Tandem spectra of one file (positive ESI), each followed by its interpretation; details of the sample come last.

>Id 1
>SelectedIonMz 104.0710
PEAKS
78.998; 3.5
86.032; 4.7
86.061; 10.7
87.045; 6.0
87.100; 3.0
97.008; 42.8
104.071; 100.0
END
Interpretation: C4H10NO2+; most likely C4H9NO2 as [M+H]+. No structure assigned. Retention 7.0 min.

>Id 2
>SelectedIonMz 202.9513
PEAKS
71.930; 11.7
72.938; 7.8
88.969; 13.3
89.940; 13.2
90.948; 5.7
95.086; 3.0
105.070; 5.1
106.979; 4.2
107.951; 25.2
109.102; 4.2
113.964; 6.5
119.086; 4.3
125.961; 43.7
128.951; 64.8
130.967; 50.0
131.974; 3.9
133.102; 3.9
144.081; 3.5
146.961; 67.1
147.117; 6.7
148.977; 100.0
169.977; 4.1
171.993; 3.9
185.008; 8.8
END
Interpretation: Likely inorganic or metal-containing ion. (p = 0.80). Retention 7.1 min.

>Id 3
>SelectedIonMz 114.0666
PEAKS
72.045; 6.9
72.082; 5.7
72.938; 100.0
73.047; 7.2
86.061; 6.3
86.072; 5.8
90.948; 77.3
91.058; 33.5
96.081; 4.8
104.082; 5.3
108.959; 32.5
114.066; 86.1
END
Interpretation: Tentative composition C4H8N3O+. This spectrum alone may not be enough to confirm it. Much of the strong signal is not assigned to this ion. Retention 7.1 min.

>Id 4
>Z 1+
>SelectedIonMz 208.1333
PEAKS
91.055; 4.6 C7H7+
105.070; 7.4 C8H9+
106.065; 4.6 C7H8N+
107.050; 29.9 C7H7O+
119.049; 4.7 C8H7O+ loss of C4H11NO
119.085; 5.7 C9H11+ loss of C3H7NO2
120.081; 9.9 C8H10N+ loss of C4H8O2
121.065; 3.9
134.060; 51.7 C8H8NO+ loss of C4H10O
144.044; 4.7
149.060; 100.0 C9H9O2+ loss of C3H9N
162.055; 26.7
162.091; 4.1 C10H12NO+ loss of C2H6O
166.946; 3.6
184.957; 8.3
189.962; 4.3
208.133; 56.4 C12H18NO2+ (precursor)
END
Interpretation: Ion formula C12H18NO2+; adduct and structure open. This scan alone may not settle the call. (p = 0.97). Retention 7.2 min.

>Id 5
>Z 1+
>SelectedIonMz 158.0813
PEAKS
70.030; 9.4 C3H4NO+ loss of C4H8O2
70.066; 11.4 C4H8N+ loss of C3H4O3
74.938; 9.6
75.936; 9.0
78.998; 4.6
84.045; 13.8 C4H6NO+ loss of C3H6O2
84.081; 39.9 C5H10N+ loss of C2H2O3
86.061; 7.5 C4H8NO+ loss of C3H4O2
86.097; 8.2 C5H12N+ loss of C2O3
88.076; 4.3 C4H10NO+ loss of C3H2O2
90.019; 100.0 C2H4NO3+ loss of C5H8
92.949; 4.9
93.947; 6.0
94.066; 3.4
97.008; 37.6
98.060; 19.1 C5H8NO+ loss of C2H4O2
102.019; 31.2 C3H4NO3+ loss of C4H8
106.992; 15.6
111.957; 4.1
112.076; 53.6 C6H10NO+ loss of CH2O2
112.112; 8.6
115.964; 10.2
116.035; 4.4 C4H6NO3+ loss of C3H6
116.071; 13.5 C5H10NO2+ loss of C2H2O
116.962; 7.9
125.003; 62.9
130.066; 4.3
130.087; 4.6 C6H12NO2+ loss of CO
133.975; 4.7
134.971; 18.1
140.071; 9.7 C7H10NO2+ loss of H2O
140.107; 3.4
148.019; 3.9
158.082; 57.4 C7H12NO3+ (precursor)
END
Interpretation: C7H12NO3+; most likely C7H11NO3 as [M+H]+. No structure assigned. Likely class: Carboxylic acids and derivatives. (p = 0.75). Retention 7.5 min.

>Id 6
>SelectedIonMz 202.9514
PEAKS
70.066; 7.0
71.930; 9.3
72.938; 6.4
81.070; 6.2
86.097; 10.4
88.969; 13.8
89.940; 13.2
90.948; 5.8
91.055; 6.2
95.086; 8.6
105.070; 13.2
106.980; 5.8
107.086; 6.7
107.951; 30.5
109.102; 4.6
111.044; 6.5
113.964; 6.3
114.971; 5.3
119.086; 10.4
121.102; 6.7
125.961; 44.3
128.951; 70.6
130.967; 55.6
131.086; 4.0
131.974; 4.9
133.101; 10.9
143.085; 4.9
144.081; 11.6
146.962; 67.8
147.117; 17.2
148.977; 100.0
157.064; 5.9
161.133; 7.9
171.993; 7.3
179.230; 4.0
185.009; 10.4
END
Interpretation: Likely inorganic or metal-containing ion. (p = 0.80). Retention 7.5 min.

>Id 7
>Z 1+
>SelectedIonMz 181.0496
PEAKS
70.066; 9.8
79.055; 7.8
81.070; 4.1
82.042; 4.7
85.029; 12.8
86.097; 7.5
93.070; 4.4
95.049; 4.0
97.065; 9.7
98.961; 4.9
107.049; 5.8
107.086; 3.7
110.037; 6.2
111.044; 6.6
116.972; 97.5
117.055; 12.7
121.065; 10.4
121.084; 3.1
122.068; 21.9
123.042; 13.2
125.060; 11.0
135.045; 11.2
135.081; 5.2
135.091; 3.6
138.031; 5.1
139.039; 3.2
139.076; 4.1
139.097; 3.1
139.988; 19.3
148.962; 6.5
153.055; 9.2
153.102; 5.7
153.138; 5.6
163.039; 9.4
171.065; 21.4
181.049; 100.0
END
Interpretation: Losses from the precursor: CH2O2 to 135.045. Fragments with one fitting formula: 153.055 C8H9O3+, 125.060 C7H9O2+, 121.065 C8H9O+, 117.055 C5H9O3+, 111.044 C6H7O2+, 107.049 C7H7O+, 97.065 C6H9O+, 85.029 C4H5O2+, 79.055 C6H7+. No confident formula. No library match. Retention 7.6 min.

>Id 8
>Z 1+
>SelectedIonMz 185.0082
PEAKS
70.066; 1.0
71.013; 2.9 C3H3O2+
84.045; 0.9
84.960; 1.7
86.097; 2.0
95.013; 1.9 C5H3O2+ loss of C2H2O4
97.029; 25.7 C5H5O2+ loss of C2O4
111.008; 1.0
113.024; 0.9
116.972; 1.8
117.980; 1.4
141.018; 14.4 C6H5O4+ loss of CO2
144.065; 0.8
157.013; 1.2 C6H5O5+ loss of CO
185.008; 100.0 C7H5O6+ (precursor)
END
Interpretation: Likely Chelidonic acid, O=C(O)c1cc(=O)cc(C(=O)O)o1 (C7H4O6, [M+H]+). Likely class: Pyrans. (p = 0.72). Retention 7.8 min.
Possible structures for C7H4O6 [M+H]+ (probability): Chelidonic acid, O=C(O)c1cc(=O)cc(C(=O)O)o1 (72%); 4-oxopyran-2,3-dicarboxylic acid, O=C(O)c1occc(=O)c1C(=O)O (21%); something else (7%)

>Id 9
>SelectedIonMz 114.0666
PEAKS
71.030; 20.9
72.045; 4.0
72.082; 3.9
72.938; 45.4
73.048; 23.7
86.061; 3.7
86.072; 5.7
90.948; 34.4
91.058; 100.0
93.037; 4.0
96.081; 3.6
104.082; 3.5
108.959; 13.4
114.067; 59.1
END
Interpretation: Tentative composition C4H8N3O+. This spectrum alone may not be enough to confirm it. Much of the strong signal is not assigned to this ion. Retention 8.0 min.

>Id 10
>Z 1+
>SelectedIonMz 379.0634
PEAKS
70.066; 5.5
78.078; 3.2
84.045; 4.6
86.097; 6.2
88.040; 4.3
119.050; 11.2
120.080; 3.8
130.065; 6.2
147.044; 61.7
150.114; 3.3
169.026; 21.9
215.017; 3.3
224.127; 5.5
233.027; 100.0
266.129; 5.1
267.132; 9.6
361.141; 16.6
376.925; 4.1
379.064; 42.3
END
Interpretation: Fragments with one fitting formula: 130.065 C9H8N+, 70.066 C4H8N+. Ranked ion formulas (unconfirmed): C9H17N4NaO9P+ (score 0.11, explains 66%). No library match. Retention 8.2 min.

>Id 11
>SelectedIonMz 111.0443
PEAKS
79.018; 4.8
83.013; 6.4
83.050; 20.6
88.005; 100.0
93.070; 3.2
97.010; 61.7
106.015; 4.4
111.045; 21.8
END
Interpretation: Tentative composition C6H7O2+. Much of the strong signal is not assigned to this ion. Retention 8.4 min.

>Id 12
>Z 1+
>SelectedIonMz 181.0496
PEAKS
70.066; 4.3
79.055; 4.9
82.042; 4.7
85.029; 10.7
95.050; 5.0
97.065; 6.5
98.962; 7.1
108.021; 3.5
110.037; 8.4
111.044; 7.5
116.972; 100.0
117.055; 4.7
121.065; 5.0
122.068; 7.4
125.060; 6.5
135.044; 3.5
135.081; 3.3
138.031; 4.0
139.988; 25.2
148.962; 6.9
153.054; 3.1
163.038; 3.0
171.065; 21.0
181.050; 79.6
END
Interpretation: Ion formula C9H9O4+; adduct and structure open. Much of the strong signal is not assigned to this ion. Retention 8.4 min.

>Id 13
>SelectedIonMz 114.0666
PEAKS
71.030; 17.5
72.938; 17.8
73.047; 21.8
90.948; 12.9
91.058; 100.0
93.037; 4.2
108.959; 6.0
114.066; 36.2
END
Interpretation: Tentative composition C4H8N3O+. This spectrum alone may not be enough to confirm it. Much of the strong signal is not assigned to this ion. Retention 8.5 min.

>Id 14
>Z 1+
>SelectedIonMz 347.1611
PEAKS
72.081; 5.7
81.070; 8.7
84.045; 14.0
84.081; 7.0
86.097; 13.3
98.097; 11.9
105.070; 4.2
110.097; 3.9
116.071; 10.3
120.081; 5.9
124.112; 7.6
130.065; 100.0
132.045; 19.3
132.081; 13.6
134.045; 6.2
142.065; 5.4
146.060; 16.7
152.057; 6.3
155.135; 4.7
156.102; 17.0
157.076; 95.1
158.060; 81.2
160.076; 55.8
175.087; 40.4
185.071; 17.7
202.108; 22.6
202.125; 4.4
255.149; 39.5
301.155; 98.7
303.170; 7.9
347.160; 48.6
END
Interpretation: Fragments with one fitting formula: 157.076 C10H9N2+, 156.102 C8H14NO2+, 142.065 C10H8N+, 132.081 C9H10N+, 130.065 C9H8N+, 124.112 C8H14N+, 120.081 C8H10N+, 116.071 C5H10NO2+, 98.097 C6H12N+, 86.097 C5H12N+, 84.081 C5H10N+, 84.045 C4H6NO+, 81.070 C6H9+, 72.081 C4H10N+. Possible markers: 130.065 (indole methylene). Ranked ion formulas (unconfirmed): C18H23N2O5+ (score 0.49, explains 97%). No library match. Retention 8.5 min.

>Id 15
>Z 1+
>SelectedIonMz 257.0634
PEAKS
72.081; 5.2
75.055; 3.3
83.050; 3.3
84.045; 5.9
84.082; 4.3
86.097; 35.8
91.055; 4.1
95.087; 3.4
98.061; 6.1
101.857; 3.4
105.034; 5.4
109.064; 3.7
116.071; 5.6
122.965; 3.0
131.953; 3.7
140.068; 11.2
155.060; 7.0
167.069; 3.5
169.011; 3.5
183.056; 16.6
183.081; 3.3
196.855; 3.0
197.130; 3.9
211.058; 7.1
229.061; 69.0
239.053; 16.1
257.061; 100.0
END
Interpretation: Losses from the precursor: H2O to 239.053, CH2O2 to 211.058. Fragments with one fitting formula: 98.061 C5H8NO+, 84.045 C4H6NO+. No confident formula. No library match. Retention 8.5 min.

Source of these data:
Acquired on: Q Exactive
Study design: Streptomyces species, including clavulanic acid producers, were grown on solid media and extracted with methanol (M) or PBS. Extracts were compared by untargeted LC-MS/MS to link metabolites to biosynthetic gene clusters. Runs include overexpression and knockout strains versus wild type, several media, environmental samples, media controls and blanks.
Sample: run type: blank
Data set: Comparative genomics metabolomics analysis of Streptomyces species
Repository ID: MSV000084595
